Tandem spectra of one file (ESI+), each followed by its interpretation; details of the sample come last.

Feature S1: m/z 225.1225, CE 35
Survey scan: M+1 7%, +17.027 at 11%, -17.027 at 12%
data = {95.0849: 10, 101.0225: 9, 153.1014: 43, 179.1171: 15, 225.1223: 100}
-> Likely formula C11H16N2O3 ([M+H]+, ion C11H17N2O3+). (p = 0.75). RT = 2.5 min.
Peak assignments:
- m/z 225.1223 C11H17N2O3+ precursor
- m/z 179.1171 C10H15N2O+ (loss of CH2O2)
- m/z 153.1014 C8H13N2O+ (loss of C3H4O2)
- m/z 101.0225 C4H5O3+ (loss of C7H12N2)
- m/z 95.0849 C7H11+ (loss of C4H6N2O3)

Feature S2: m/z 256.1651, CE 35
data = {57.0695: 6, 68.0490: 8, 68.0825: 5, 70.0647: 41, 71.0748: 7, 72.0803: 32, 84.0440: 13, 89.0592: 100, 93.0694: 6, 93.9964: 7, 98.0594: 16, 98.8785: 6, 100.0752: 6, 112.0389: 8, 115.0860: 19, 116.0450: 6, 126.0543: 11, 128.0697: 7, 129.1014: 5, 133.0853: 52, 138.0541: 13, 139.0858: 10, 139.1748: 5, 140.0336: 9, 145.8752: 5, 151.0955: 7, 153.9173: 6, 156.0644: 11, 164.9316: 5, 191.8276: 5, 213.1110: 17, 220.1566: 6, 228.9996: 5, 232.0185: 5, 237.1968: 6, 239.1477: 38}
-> Likely formula C12H21N3O3 ([M+H]+, ion C12H22N3O3+). Class: Carboxylic acids and derivatives. This scan alone may not settle the call. (p = 0.89) The spectrum may be mixed. RT = 2.7 min.
Peak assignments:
- m/z 156.0644 C7H10NO3+ (loss of C5H12N2)
- m/z 140.0336 C6H6NO3+ (loss of C6H16N2)
- m/z 139.0858 C7H11N2O+ (loss of C5H11NO2)
- m/z 138.0541 C7H8NO2+ (loss of C5H14N2O)
- m/z 129.1014 C6H13N2O+ (loss of C6H9NO2)
- m/z 128.0697 C6H10NO2+ (loss of C6H12N2O)
- m/z 126.0543 C6H8NO2+ (loss of C6H14N2O)
- m/z 116.0450 C3H6N3O2+ (loss of C9H16O)
- m/z 115.0860 C5H11N2O+ (loss of C7H11NO2)
- m/z 112.0389 C5H6NO2+ (loss of C7H16N2O)
- m/z 100.0752 C5H10NO+ (loss of C7H12N2O2)
- m/z 98.0594 C5H8NO+ (loss of C7H14N2O2)
- m/z 93.0694 C7H9+ (loss of C5H13N3O3)
- m/z 84.0440 C4H6NO+ (loss of C8H16N2O2)
- m/z 72.0803 C4H10N+ (loss of C8H12N2O3)
- m/z 70.0647 C4H8N+ (loss of C8H14N2O3)
- m/z 68.0490 C4H6N+ (loss of C8H16N2O3)
- m/z 57.0695 C4H9+ (loss of C8H13N3O3)

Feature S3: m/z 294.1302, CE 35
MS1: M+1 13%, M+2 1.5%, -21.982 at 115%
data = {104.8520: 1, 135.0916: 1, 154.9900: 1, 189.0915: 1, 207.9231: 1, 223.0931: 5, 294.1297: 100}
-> Best ion formula, uncertain: C13H21NNaO5+. This scan alone may not settle the call. (p = 0.70). RT = 2.5 min.
Peak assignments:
- m/z 294.1297 C13H21NNaO5+ precursor
- m/z 223.0931 C10H16NaO4+ (loss of C3H5NO)

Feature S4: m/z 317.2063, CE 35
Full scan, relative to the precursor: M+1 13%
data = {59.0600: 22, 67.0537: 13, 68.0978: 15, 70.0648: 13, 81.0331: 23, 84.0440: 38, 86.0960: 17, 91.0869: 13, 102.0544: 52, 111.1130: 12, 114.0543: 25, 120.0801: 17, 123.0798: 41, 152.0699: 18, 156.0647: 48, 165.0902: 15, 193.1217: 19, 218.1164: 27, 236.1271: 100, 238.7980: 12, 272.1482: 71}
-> Best ion formula, uncertain: C15H29N2O5+. This scan alone may not settle the call. (p = 0.78). RT = 2.6 min.
Peak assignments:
- m/z 272.1482 C13H22NO5+ (loss of C2H7N)
- m/z 236.1271 C13H18NO3+ (loss of C2H11NO2)
- m/z 218.1164 C13H16NO2+ (loss of C2H13NO3)
- m/z 193.1217 C12H17O2+ (loss of C3H12N2O3)
- m/z 165.0902 C10H13O2+ (loss of C5H16N2O3)
- m/z 156.0647 C7H10NO3+ (loss of C8H19NO2)
- m/z 152.0699 C8H10NO2+ (loss of C7H19NO3)
- m/z 123.0798 C8H11O+ (loss of C7H18N2O4)
- m/z 120.0801 C8H10N+ (loss of C7H19NO5)
- m/z 114.0543 C5H8NO2+
- m/z 102.0544 C4H8NO2+
- m/z 91.0869 C3H11N2O+
- m/z 86.0960 C5H12N+
- m/z 84.0440 C4H6NO+
- m/z 81.0331 C5H5O+
- m/z 70.0648 C4H8N+
- m/z 67.0537 C5H7+
- m/z 59.0600 C2H7N2+

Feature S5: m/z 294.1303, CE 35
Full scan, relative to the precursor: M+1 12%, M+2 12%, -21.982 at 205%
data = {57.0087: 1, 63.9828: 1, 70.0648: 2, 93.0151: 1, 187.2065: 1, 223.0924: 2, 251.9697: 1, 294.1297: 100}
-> Composition C13H21NNaO5+; not identified further. Another ion of the same compound would help confirm this. RT = 2.6 min

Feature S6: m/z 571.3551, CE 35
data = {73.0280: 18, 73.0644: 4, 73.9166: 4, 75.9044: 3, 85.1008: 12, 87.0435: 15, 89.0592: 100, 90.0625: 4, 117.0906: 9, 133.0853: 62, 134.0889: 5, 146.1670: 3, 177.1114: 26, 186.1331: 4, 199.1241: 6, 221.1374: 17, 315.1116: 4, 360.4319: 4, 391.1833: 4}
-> Formula candidates: C29H51N2O9+ (69% of fragment height). RT = 2.4 min

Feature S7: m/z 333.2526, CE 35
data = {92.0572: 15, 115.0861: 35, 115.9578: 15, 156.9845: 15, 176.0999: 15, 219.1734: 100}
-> Best ion formula, uncertain: C20H33N2O2+. (p = 0.70) The spectrum may be mixed. RT = 2.6 min.
Peak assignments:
- m/z 219.1734 C15H23O+ (loss of C5H10N2O)
- m/z 115.0861 C5H11N2O+

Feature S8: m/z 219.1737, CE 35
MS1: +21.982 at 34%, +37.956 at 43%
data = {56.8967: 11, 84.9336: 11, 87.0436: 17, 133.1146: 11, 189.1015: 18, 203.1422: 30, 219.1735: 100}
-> Best ion formula, uncertain: C15H23O+. RT = 2.7 min

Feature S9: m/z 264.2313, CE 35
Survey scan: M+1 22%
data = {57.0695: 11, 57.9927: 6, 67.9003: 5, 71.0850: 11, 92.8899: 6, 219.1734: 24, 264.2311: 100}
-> Best ion formula, uncertain: C17H30NO+. (p = 0.69). RT = 2.4 min.
Peak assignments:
- m/z 264.2311 C17H30NO+ precursor
- m/z 219.1734 C15H23O+ (loss of C2H7N)
- m/z 71.0850 C5H11+ (loss of C12H19NO)
- m/z 57.0695 C4H9+

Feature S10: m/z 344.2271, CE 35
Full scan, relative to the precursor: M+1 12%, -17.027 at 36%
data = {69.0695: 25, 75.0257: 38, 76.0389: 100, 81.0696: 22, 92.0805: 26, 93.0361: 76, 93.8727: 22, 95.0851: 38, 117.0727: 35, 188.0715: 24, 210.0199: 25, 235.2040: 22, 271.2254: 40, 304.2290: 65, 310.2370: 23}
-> Composition C14H34NO8+; not identified further. This scan alone may not settle the call. Some main peaks are unassigned, so the spectrum may be mixed. RT = 2.5 min

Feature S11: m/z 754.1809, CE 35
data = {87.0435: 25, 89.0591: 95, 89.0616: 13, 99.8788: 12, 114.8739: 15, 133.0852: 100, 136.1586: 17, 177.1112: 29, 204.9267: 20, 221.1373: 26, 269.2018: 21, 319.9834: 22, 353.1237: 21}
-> Not annotated. The spectrum may be mixed. RT = 2.5 min

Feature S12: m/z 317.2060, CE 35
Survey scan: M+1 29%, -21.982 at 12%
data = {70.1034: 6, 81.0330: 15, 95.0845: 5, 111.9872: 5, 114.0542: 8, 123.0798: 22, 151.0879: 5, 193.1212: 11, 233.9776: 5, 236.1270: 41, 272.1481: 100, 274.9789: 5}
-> Best ion formula, uncertain: C15H29N2O5+. (p = 0.80). RT = 2.5 min.
Peak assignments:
- m/z 272.1481 C13H22NO5+ (loss of C2H7N)
- m/z 236.1270 C13H18NO3+ (loss of C2H11NO2)
- m/z 193.1212 C12H17O2+ (loss of C3H12N2O3)
- m/z 123.0798 C8H11O+ (loss of C7H18N2O4)
- m/z 114.0542 C5H8NO2+
- m/z 95.0845 C7H11+
- m/z 81.0330 C5H5O+

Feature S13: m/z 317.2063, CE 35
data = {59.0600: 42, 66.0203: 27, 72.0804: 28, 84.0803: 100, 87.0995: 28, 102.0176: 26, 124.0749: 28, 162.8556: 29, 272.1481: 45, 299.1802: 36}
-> Best ion formula, uncertain: C15H29N2O5+. This scan alone may not settle the call. (p = 0.77). RT = 2.7 min.
Peak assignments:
- m/z 272.1481 C13H22NO5+ (loss of C2H7N)
- m/z 124.0749 C7H10NO+ (loss of C8H19NO4)
- m/z 102.0176 C3H4NO3+
- m/z 84.0803 C5H10N+
- m/z 72.0804 C4H10N+
- m/z 66.0203 C3H2N2+•
- m/z 59.0600 C2H7N2+

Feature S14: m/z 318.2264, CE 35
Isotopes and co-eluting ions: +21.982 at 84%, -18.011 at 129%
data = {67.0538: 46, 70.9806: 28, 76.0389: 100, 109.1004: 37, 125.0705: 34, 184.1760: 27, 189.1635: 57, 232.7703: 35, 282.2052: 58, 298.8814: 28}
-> Best ion formula, uncertain: C16H32NO5+. This scan alone may not settle the call. (p = 0.76). RT = 2.7 min.
Peak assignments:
- m/z 282.2052 C16H28NO3+ (loss of 2 H2O)
- m/z 189.1635 C14H21+ (loss of C2H11NO5)
- m/z 109.1004 C8H13+
- m/z 76.0389 C2H6NO2+
- m/z 67.0538 C5H7+
Candidates, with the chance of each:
- CCC(C)C(C(CC(=O)OC)OC)N(C)C(=O)OC(C)(C)C as [M+H]+, p=8%
- C=CC(C)(CCC=C(C)C)OC1OC(C)C(O)C(O)C1O as [M+NH4]+, p=3%
- other, p=89%

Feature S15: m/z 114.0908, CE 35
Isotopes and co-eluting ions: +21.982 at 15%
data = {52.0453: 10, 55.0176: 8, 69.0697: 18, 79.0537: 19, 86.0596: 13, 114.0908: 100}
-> Likely formula C6H11NO ([M+H]+, ion C6H12NO+). (p = 0.83). RT = 2.5 min.
Peak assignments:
- m/z 114.0908 C6H12NO+ precursor
- m/z 86.0596 C4H8NO+ (loss of C2H4)
- m/z 79.0537 C6H7+ (loss of H2O + NH3)
- m/z 69.0697 C5H9+ (loss of CH3NO)
- m/z 55.0176 C3H3O+ (loss of C3H9N)
Candidates, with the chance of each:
- Caprolactam, OC1=NCCCCC1 as [M+H]+, p=30%
- Leucine, CC(C)CC(N)C(=O)O as [M+H-H2O]+, p=18%
- 3-methylpent-3-enamide, CC=C(C)CC(N)=O as [M+H]+, p=5%
- other, p=47%

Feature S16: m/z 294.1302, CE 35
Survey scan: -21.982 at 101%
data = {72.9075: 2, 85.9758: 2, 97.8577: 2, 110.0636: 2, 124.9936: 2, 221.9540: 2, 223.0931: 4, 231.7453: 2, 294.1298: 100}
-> Composition C13H21NNaO5+; not identified further. Another ion of the same compound would help confirm this. RT = 2.4 min

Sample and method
Organism: Homo sapiens
Mass spectrometer: Obitrap ID-X Tribrid
Sample: material: tibial bone; time: 834 days post-mortem; decomposition stage: Skeletonised; clinical group: deceased body donor; method: HILIC, positive ESI, metabolomics
Title: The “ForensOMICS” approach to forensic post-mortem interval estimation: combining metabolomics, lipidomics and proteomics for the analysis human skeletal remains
